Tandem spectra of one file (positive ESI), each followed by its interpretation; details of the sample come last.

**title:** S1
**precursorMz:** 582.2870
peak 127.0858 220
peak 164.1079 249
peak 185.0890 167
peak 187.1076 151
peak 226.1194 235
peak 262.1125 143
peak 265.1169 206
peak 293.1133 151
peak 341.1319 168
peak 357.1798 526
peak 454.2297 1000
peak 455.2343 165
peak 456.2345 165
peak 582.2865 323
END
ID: By mass alone: 164.1079 C10H14NO+. RT 103 s.

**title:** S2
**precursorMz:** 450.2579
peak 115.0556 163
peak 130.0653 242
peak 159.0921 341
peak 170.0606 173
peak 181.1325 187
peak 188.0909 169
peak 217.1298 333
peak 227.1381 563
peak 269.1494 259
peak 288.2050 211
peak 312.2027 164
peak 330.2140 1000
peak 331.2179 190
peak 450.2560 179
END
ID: Mass differences fit C6H10O5 to 288.2050. By mass alone: 130.0653 C9H8N+. Commonly read as 130.0653 (indole methylene), though other structures fit. RT 111 s.

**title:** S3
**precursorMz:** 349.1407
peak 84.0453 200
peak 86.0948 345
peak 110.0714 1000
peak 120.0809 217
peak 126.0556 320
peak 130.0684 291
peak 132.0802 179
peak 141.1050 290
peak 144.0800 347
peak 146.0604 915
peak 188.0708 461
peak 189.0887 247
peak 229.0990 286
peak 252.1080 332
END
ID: Ion C17H21N2O6+, likely [M+H]+ of C17H20N2O6; structure open. A better scan would help confirm this. Estimated probability 0.75. RT 114 s.
Peak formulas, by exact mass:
  84.0453 C4H6NO+
  120.0809 C8H10N+
  126.0556 C6H8NO2+
  132.0802 C9H10N+
  144.0800 C10H10N+
  146.0604 C9H8NO+
  188.0708 C11H10NO2+

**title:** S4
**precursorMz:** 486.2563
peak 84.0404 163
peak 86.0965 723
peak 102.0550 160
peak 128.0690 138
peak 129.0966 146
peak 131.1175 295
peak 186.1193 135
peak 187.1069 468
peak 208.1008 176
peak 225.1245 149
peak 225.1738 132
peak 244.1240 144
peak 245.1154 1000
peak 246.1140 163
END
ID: Best ion formula, uncertain: C21H36N5O8+. A better scan would help confirm this. Estimated probability 0.75. RT 101 s.
Peak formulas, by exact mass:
  86.0965 C5H12N+
  102.0550 C4H8NO2+
  131.1175 C6H15N2O+
  187.1069 C8H15N2O3+
  225.1245 C11H17N2O3+
  244.1240 C5H18N5O6+
  245.1154 C13H15N3O2+•
  246.1140 C17H14N2+•

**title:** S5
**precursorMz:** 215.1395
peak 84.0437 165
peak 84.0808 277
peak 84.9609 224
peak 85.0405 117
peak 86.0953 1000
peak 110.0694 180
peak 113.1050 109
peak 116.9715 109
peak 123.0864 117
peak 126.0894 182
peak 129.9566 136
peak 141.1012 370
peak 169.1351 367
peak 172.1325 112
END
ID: Best ion formula, uncertain: C10H19N2O3+. RT 101 s.

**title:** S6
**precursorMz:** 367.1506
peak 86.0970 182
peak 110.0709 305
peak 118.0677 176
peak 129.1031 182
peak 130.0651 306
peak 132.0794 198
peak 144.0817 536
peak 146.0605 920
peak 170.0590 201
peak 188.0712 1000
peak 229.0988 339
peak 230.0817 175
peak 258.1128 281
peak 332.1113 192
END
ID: [M+H]+ of C17H22N2O7; best candidate, uncertain: 1-beta-D-Glucopyranosyl-L-tryptophan, NC(Cc1cn(C2OC(CO)C(O)C(O)C2O)c2ccccc12)C(=O)O. Estimated probability 0.66. RT 111 s.
Structure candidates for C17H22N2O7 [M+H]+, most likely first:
  1-beta-D-Glucopyranosyl-L-tryptophan, NC(Cc1cn(C2OC(CO)C(O)C(O)C2O)c2ccccc12)C(=O)O, p=0.66
  Tryptophan 2-C-mannoside, NC(Cc1c(C2OC(CO)C(O)C(O)C2O)[nH]c2ccccc12)C(=O)O, p=0.09
  something else, p=0.25
Peak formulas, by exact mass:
  86.0970 C5H12N+
  129.1031 C6H13N2O+
  130.0651 C9H8N+
  144.0817 C10H10N+
  146.0605 C9H8NO+
  170.0590 C11H8NO+
  188.0712 C11H10NO2+
  230.0817 C13H12NO3+
  258.1128 C15H16NO3+
  332.1113 C17H18NO6+ loss of H2O + NH3

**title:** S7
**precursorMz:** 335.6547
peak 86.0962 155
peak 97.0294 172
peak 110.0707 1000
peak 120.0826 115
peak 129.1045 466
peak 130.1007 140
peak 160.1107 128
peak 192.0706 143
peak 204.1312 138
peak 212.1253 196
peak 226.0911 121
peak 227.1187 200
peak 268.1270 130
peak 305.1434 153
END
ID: By mass alone: 110.0707 C5H8N3+, 86.0962 C5H12N+. Commonly read as 110.0707 (histidine immonium), 86.0962 (leucine or isoleucine immonium), though other structures fit. RT 105 s.

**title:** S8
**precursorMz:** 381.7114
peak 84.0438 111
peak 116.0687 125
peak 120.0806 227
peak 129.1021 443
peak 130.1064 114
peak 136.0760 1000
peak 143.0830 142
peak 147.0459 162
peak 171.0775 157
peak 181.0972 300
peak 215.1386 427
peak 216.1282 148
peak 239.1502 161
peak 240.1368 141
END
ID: By mass alone: 136.0760 C8H10NO+, 120.0806 C8H10N+, 84.0438 C4H6NO+. Commonly read as 136.0760 (tyrosine immonium), 120.0806 (phenylalanine immonium), though other structures fit. RT 102 s.

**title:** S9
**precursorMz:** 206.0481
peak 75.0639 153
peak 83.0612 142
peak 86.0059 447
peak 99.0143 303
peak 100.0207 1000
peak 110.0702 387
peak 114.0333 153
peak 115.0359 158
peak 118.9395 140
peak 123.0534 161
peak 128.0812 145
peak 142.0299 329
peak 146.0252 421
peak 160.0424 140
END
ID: Ion C7H12NO4S+, likely [M+H]+ of C7H11NO4S; structure open. RT 105 s.

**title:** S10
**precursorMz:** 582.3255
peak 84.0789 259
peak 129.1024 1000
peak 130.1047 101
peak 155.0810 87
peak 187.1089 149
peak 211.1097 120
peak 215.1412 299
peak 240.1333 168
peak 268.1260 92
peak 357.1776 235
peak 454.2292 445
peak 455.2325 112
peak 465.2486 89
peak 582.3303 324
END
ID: Ion C26H44N7O8+, likely [M+H]+ of C26H43N7O8; structure open. Estimated probability 0.78. RT 112 s.
Structure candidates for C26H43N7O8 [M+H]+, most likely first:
  CC(C)C(NC(=O)C1CCCN1C(=O)C(CCCCN)NC(=O)C(CCC(N)=O)NC(=O)C1CCC(=O)N1)C(=O)O (in silico), p=0.14
  something else, p=0.86
Peak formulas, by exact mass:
  129.1024 C6H13N2O+
  155.0810 C7H11N2O2+
  211.1097 C13H13N3+•
  215.1412 C13H17N3+•
  240.1333 C11H18N3O3+
  268.1260 C7H18N5O6+
  357.1776 C15H25N4O6+
  454.2292 C20H32N5O7+
  582.3303 C26H44N7O8+ precursor

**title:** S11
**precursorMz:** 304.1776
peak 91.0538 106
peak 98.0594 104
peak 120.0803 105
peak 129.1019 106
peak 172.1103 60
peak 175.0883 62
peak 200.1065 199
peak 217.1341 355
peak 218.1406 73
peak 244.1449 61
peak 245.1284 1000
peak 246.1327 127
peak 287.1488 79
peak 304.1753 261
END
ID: Likely N=C(N)NCCCC1NC(=O)C(Cc2ccccc2)NC1=O or a close isomer (C15H21N5O2, [M+H]+). Estimated probability 0.74. RT 119 s.
Structure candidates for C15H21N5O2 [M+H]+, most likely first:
  N=C(N)NCCCC1NC(=O)C(Cc2ccccc2)NC1=O, p=0.74
  something else, p=0.26
Peak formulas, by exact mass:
  91.0538 C7H7+
  98.0594 C5H8NO+
  120.0803 C8H10N+
  129.1019 C6H13N2O+
  200.1065 C13H14NO+
  217.1341 C13H17N2O+ loss of C2H5N3O
  218.1406 C11H16N5+ loss of C4H6O2
  244.1449 C14H18N3O+ loss of CH4N2O
  245.1284 C14H17N2O2+ loss of CH5N3
  287.1488 C15H19N4O2+ loss of NH3
  304.1753 C15H22N5O2+ precursor

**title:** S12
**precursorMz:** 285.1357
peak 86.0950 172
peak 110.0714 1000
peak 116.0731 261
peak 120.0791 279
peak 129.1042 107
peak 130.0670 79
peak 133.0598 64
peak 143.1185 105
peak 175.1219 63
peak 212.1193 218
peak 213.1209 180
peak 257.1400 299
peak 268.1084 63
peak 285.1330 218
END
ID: Best ion formula, uncertain: C15H17N4O2+. A better scan would help confirm this. RT 113 s.

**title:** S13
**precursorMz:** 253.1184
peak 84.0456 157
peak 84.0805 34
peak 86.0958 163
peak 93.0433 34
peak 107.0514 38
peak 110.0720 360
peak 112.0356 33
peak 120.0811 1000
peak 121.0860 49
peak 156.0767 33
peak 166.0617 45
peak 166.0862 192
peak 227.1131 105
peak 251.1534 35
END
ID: Likely Ser-phe, NC(CO)C(=O)NC(Cc1ccccc1)C(=O)O or a close isomer (C12H16N2O4, [M+H]+). Likely class: Carboxylic acids and derivatives. Estimated probability 0.70. RT 100 s.
Structure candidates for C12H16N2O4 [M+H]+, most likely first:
  Ser-phe, NC(CO)C(=O)NC(Cc1ccccc1)C(=O)O, p=0.27
  H-Phe-Ser-OH, NC(Cc1ccccc1)C(=O)NC(CO)C(=O)O, p=0.05
  something else, p=0.68
Peak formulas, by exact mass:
  86.0958 C5H12N+
  120.0811 C8H10N+
  166.0862 C9H12NO2+ loss of C3H5NO2

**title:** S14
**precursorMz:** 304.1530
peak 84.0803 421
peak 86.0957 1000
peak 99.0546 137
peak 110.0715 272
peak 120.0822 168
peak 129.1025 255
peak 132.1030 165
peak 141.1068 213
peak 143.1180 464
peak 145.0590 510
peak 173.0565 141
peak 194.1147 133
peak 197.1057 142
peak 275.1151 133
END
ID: Best ion formula, uncertain: C17H22NO4+. A better scan would help confirm this. RT 110 s.

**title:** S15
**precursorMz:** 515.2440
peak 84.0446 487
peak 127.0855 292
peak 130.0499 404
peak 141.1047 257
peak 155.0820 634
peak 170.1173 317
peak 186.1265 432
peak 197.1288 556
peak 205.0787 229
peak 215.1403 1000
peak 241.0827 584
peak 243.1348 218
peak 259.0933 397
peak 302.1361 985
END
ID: Best ion formula, uncertain: C21H35N6O9+. Estimated probability 0.53. RT 109 s.
Peak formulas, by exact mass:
  84.0446 C4H6NO+
  130.0499 C5H8NO3+
  155.0820 C7H11N2O2+
  170.1173 C9H16NO2+
  197.1288 C10H17N2O2+
  215.1403 C10H19N2O3+

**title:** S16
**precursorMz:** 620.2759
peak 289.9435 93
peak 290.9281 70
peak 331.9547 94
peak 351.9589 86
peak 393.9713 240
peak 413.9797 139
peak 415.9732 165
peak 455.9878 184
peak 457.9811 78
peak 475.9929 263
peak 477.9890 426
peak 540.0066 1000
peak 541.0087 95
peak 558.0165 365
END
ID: The ion is C25H42N5O13+. A better scan would help confirm this. Some main peaks are unassigned, so the spectrum may be mixed. RT 99 s.

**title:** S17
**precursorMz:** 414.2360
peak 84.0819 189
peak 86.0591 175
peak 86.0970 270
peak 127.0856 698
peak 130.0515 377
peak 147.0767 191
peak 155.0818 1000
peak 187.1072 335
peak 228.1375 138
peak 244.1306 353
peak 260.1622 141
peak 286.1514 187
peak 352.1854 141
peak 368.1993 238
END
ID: Best ion formula, uncertain: C18H32N5O6+. A better scan would help confirm this. Estimated probability 0.73. RT 107 s.
Structure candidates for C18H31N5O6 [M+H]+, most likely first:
  CC(C)CC(NC(=O)CNC(=O)C1CCCN1)C(=O)NC(CCC(N)=O)C(=O)O, p=0.14
  something else, p=0.86
Peak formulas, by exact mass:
  86.0591 C4H8NO+
  86.0970 C5H12N+
  147.0767 C5H11N2O3+
  155.0818 C7H11N2O2+
  187.1072 C8H15N2O3+
  228.1375 C15H18NO+
  286.1514 C11H20N5O4+
  352.1854 C17H26N3O5+ loss of CH6N2O

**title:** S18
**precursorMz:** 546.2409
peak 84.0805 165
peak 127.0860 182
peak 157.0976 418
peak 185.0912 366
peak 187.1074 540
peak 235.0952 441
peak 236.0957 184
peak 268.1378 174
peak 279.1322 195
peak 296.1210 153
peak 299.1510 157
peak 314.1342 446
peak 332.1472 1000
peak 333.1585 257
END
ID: Best ion formula, uncertain: C22H36N5O11+. Estimated probability 0.53. RT 102 s.
Peak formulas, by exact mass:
  84.0805 C5H10N+
  127.0860 C6H11N2O+
  157.0976 C7H13N2O2+
  185.0912 C8H13N2O3+
  187.1074 C8H15N2O3+
  296.1210 C8H18N5O7+
  299.1510 C16H19N4O2+
  314.1342 C13H20N3O6+

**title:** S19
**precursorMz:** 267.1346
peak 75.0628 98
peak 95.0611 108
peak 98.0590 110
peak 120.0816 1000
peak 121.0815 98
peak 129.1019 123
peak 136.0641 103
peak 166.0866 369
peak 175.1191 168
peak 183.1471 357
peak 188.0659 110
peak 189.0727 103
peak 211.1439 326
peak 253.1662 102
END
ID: Ion C13H19N2O4+, likely [M+H]+ of C13H18N2O4; structure open. A better scan would help confirm this. Estimated probability 0.88. RT 120 s.
Peak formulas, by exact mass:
  95.0611 C5H7N2+
  120.0816 C8H10N+
  129.1019 C6H13N2O+
  136.0641 C7H8N2O+•
  166.0866 C9H12NO2+
  211.1439 C11H19N2O2+ loss of C2O2

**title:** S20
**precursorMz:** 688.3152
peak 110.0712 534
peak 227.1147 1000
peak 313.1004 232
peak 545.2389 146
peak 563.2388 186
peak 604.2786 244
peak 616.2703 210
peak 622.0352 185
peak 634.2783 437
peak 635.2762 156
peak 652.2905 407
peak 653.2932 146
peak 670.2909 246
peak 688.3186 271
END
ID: Unassigned. RT 109 s.

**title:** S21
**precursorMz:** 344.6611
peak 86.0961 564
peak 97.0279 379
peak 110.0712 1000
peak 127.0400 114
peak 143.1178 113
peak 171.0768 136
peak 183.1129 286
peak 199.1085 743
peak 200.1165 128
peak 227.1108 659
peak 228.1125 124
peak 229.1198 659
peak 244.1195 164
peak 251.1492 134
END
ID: By mass alone: 86.0961 C5H12N+. Commonly read as 86.0961 (leucine or isoleucine immonium), though other structures fit. RT 104 s.

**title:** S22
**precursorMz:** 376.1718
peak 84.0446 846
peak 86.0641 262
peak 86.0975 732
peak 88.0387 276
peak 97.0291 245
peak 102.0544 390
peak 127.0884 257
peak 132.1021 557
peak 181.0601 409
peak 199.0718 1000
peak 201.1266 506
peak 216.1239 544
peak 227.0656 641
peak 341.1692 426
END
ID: Best ion formula, uncertain: C15H26N3O8+. Estimated probability 0.56. RT 114 s.
Structure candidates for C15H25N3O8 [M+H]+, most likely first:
  Glu-Asp-Leu, CC(C)CC(NC(=O)C(CC(=O)O)NC(=O)C(N)CCC(=O)O)C(=O)O, p=0.19
  Asp-Glu-Leu, CC(C)CC(NC(=O)C(CCC(=O)O)NC(=O)C(N)CC(=O)O)C(=O)O, p=0.08
  Glu-Asp-Ile, CCC(C)C(NC(=O)C(CC(=O)O)NC(=O)C(N)CCC(=O)O)C(=O)O, p=0.06
  Asp-Glu-Ile, CCC(C)C(NC(=O)C(CCC(=O)O)NC(=O)C(N)CC(=O)O)C(=O)O, p=0.05
  something else, p=0.62
Peak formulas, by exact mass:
  84.0446 C4H6NO+
  88.0387 C3H6NO2+
  97.0291 C5H5O2+
  102.0544 C4H8NO2+
  132.1021 C6H14NO2+
  181.0601 C8H9N2O3+
  199.0718 C8H11N2O4+
  201.1266 C14H17O+
  216.1239 C10H18NO4+
  227.0656 C9H11N2O5+

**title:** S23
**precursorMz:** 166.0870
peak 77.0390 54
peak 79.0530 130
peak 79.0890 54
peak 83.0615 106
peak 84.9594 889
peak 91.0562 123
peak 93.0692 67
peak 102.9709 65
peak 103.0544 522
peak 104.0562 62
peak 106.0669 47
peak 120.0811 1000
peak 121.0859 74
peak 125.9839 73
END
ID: [M+H]+ of C9H11NO2, probably Phenylalanine, NC(Cc1ccccc1)C(=O)O. A better scan would help confirm this. Estimated probability 0.78. RT 109 s.
Structure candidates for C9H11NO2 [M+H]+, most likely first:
  Phenylalanine, NC(Cc1ccccc1)C(=O)O, p=0.78
  something else, p=0.22
Peak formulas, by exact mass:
  77.0390 C6H5+ phenyl
  93.0692 C7H9+ (piece *Cc1ccccc1)
  103.0544 C8H7+ loss of CH5NO2
  120.0811 C8H10N+ phenylalanine immonium

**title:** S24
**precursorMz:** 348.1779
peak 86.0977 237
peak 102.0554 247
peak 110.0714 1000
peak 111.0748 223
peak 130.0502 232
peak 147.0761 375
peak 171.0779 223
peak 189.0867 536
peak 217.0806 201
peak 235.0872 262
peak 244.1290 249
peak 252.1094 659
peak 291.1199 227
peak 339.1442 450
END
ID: Best ion formula, uncertain: C14H26N3O7+. A better scan would help confirm this. Estimated probability 0.72. RT 112 s.
Peak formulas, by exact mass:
  102.0554 C4H8NO2+
  110.0714 C5H8N3+
  130.0502 C5H8NO3+
  147.0761 C5H11N2O3+
  189.0867 C7H13N2O4+
  217.0806 C8H13N2O5+
  244.1290 C10H18N3O4+
  252.1094 C12H16N2O4+•
  291.1199 C11H19N2O7+ loss of C3H7N

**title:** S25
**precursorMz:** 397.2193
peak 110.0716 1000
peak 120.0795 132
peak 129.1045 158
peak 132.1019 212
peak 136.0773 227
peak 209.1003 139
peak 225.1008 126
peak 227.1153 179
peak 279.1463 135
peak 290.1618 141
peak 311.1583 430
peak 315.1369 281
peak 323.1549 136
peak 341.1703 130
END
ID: Best ion formula, uncertain: C17H29N6O5+. A better scan would help confirm this. Estimated probability 0.73. RT 98 s.
Peak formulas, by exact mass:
  110.0716 C5H8N3+
  132.1019 C6H14NO2+
  225.1008 C14H13N2O+
  227.1153 C11H17NO4+•
  290.1618 C14H20N5O2+

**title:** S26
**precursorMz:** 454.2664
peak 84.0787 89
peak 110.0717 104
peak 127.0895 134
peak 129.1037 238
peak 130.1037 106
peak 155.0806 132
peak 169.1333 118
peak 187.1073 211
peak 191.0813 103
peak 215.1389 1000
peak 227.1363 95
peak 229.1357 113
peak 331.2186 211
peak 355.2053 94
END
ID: Ion C21H36N5O6+, likely [M+H]+ of C21H35N5O6; structure open. A better scan would help confirm this. Estimated probability 0.90. RT 114 s.
Structure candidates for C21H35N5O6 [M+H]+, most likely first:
  CC(C)C(NC(=O)C1CCCN1C(=O)C(CCCCN)NC(=O)C1CCC(=O)N1)C(=O)O (in silico), p=0.20
  something else, p=0.80
Peak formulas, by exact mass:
  110.0717 C5H8N3+
  155.0806 C7H11N2O2+
  169.1333 C9H17N2O+
  187.1073 C8H15N2O3+
  191.0813 C10H11N2O2+
  215.1389 C10H19N2O3+
  227.1363 C6H19N4O5+

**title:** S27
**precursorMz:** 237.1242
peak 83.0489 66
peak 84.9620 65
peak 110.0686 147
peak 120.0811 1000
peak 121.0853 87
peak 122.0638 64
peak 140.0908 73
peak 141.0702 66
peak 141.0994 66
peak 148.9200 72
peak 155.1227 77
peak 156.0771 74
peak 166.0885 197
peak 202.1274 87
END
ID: Ion C12H17N2O3+, likely [M+H]+ of C12H16N2O3; structure open. Likely class: Carboxylic acids and derivatives. Estimated probability 0.80. RT 116 s.
Structure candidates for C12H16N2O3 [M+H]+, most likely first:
  Ala-phe, CC(N)C(=O)NC(Cc1ccccc1)C(=O)O, p=0.19
  beta-Ala-Phe, NCCC(=O)NC(Cc1ccccc1)C(=O)O, p=0.15
  something else, p=0.66
Peak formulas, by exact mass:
  83.0489 C5H7O+
  120.0811 C8H10N+
  141.0702 C11H9+ loss of CH8N2O3

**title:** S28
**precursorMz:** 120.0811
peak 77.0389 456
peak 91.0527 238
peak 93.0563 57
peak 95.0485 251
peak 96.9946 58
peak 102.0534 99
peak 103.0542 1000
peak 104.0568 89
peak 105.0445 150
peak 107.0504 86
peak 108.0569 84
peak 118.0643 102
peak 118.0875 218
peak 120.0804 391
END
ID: The ion is C8H10N+. A better scan would help confirm this. Estimated probability 0.97. RT 111 s.
Peak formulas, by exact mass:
  77.0389 C6H5+ loss of C2H5N
  103.0542 C8H7+ loss of NH3
  120.0804 C8H10N+ precursor

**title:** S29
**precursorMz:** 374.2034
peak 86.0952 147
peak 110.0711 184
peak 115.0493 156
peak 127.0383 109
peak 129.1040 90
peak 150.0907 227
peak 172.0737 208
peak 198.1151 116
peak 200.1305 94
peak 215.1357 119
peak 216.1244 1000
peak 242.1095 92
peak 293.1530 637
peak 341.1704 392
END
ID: By mass alone: 115.0493 C4H7N2O2+, 110.0711 C5H8N3+. Commonly read as 110.0711 (histidine immonium), though other structures fit. RT 104 s.

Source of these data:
Sample origin: Cutibacterium acnes
Mass spectrometer: maXis
Preparation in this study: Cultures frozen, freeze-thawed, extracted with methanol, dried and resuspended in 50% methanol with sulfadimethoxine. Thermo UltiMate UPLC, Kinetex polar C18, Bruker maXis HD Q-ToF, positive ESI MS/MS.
Sample metadata: method: polar C18 reverse phase, positive ESI, maXis Q-ToF; time: 72 h anaerobic incubation; material: bacterial culture; strain: Propionibacterium acnes HL005PA4; medium: reinforced clostridial medium with bile salts; extract: methanol
Study: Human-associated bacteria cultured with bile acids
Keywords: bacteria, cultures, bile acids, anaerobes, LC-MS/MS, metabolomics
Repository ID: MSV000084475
